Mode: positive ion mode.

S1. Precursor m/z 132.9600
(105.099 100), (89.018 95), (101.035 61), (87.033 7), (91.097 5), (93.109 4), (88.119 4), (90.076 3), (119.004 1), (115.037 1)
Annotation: Reads as inorganic or metal-containing ion. This scan alone may not settle the call. (p = 0.78). Elutes at 670 s.

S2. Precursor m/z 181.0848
(163.075 100) <C10H11O2+ (loss of H2O)>, (153.091 98) <C9H13O2+ (loss of CO)>, (139.080 48), (135.132 20), (93.107 11), (107.129 9), (121.159 8), (95.134 7), (149.022 5), (79.067 5), (109.112 5), (123.133 4), (113.128 3), (154.124 3), (145.139 2), (164.028 2), (136.123 2), (127.124 1), (150.995 1)
Annotation: Best ion formula, uncertain: C10H13O3+. This scan alone may not settle the call. (p = 0.65). Elutes at 674 s.

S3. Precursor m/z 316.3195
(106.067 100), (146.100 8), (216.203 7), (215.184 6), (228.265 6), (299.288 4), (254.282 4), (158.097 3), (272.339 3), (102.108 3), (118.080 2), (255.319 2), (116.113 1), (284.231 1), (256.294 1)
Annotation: Best ion formula, uncertain: C19H42NO2+. This scan alone may not settle the call. Some main peaks are unassigned, so the spectrum may be mixed. Elutes at 678 s.

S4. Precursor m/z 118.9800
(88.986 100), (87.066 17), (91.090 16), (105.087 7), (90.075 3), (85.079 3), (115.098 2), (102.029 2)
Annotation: Reads as inorganic or metal-containing ion. This scan alone may not settle the call. (p = 0.78). Elutes at 683 s.

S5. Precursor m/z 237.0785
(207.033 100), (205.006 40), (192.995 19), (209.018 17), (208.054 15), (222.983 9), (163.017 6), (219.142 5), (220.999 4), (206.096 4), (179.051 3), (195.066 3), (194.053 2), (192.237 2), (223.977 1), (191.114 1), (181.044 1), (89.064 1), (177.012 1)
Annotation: Reads as siloxane background ion. This scan alone may not settle the call. (p = 0.93). Elutes at 688 s.

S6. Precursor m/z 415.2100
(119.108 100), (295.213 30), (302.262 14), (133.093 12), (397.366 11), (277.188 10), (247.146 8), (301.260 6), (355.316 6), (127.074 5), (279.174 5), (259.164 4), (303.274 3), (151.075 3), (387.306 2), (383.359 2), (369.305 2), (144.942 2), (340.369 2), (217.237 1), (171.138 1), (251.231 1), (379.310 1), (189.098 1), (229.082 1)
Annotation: Best ion formula, uncertain: C24H31O6+. This scan alone may not settle the call. Some main peaks are unassigned, so the spectrum may be mixed. Elutes at 691 s.

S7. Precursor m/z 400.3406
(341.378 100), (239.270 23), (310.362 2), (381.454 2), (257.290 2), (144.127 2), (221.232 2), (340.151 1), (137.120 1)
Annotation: Best ion formula, uncertain: C23H46NO4+. This scan alone may not settle the call. Some main peaks are unassigned, so the spectrum may be mixed. Elutes at 691 s.

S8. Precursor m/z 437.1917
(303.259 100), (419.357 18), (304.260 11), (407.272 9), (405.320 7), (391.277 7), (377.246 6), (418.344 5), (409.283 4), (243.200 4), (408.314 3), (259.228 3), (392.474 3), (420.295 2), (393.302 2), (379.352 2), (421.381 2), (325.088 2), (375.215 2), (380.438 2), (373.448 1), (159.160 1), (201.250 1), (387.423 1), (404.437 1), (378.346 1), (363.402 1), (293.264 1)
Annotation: Best ion formula, uncertain: C24H30NaO6+. This ion alone may not settle the call. Some main peaks are unassigned, so the spectrum may be mixed. Elutes at 691 s.

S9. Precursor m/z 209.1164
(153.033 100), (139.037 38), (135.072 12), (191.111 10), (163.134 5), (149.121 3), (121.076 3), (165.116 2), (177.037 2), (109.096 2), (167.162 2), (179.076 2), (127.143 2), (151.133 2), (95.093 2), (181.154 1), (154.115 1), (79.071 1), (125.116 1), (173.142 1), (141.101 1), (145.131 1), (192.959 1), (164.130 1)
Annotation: Ion formula C12H17O3+; adduct and structure open. This scan alone may not settle the call. Some main peaks are unassigned, so the spectrum may be mixed. Elutes at 696 s.

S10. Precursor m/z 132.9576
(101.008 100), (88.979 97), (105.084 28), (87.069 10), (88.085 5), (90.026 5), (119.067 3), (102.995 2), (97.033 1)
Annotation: Reads as inorganic or metal-containing ion. This scan alone may not settle the call. (p = 0.67). Elutes at 701 s.

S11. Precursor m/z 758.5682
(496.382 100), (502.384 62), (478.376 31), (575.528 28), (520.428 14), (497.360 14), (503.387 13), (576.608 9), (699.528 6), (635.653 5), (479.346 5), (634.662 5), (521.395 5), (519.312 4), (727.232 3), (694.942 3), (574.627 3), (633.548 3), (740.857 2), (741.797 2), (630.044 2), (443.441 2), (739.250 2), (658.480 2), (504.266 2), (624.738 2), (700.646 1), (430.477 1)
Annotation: Best ion formula, uncertain: C42H81NO8P+. Elutes at 703 s.

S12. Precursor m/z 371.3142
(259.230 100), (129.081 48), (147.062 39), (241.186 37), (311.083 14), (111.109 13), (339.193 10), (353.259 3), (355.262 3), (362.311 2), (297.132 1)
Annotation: Best ion formula, uncertain: C22H43O4+. This scan alone may not settle the call. Some main peaks are unassigned, so the spectrum may be mixed. Elutes at 704 s.

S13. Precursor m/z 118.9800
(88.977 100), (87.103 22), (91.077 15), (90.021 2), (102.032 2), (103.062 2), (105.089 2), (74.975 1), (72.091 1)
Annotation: Reads as inorganic or metal-containing ion. This scan alone may not settle the call. (p = 0.78). Elutes at 706 s.

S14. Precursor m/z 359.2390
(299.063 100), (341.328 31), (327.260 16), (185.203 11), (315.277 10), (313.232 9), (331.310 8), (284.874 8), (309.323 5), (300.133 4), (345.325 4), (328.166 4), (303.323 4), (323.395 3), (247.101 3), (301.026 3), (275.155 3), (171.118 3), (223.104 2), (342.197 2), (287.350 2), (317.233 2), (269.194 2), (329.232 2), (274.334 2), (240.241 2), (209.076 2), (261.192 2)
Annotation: Reads as siloxane background ion. This scan alone may not settle the call. (p = 0.93). Elutes at 712 s.

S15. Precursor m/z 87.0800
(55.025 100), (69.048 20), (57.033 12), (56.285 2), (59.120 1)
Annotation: Best ion formula, uncertain: C5H11O+. This scan alone may not settle the call. Some main peaks are unassigned, so the spectrum may be mixed. Elutes at 713 s.

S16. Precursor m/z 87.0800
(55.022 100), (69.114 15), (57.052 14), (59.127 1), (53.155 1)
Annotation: Ion formula C5H11O+; adduct and structure open. This scan alone may not settle the call. Some main peaks are unassigned, so the spectrum may be mixed. Elutes at 716 s.

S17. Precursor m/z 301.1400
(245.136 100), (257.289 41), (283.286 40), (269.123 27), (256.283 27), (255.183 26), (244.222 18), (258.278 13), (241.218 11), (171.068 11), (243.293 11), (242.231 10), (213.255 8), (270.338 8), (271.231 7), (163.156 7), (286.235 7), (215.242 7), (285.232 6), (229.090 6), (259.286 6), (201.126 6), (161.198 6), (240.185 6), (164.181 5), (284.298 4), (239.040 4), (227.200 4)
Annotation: Ion formula C16H22NaO4+; adduct and structure open. This ion alone may not settle the call. Some main peaks are unassigned, so the spectrum may be mixed. Elutes at 717 s.

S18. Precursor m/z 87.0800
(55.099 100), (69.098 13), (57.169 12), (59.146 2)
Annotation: Ion formula C5H11O+; adduct and structure open. This scan alone may not settle the call. Some main peaks are unassigned, so the spectrum may be mixed. Elutes at 717 s.

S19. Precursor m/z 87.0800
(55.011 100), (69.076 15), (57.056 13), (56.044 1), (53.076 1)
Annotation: Best ion formula, uncertain: C5H11O+. This scan alone may not settle the call. Some main peaks are unassigned, so the spectrum may be mixed. Elutes at 718 s.

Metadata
Source: Homo sapiens
Acquired on: LTQ Orbitrap Velos (Thermo Scientific)
Material: maternal plasma
Data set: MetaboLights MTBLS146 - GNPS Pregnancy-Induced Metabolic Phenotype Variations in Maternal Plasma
Tags: Homo sapiens
